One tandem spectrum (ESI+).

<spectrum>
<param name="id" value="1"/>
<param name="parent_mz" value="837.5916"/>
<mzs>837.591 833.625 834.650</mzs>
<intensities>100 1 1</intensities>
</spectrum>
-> Best ion formula, uncertain: C42H86NaO14+. Another ion of the same compound would help confirm this. Observed at 7.6 min.
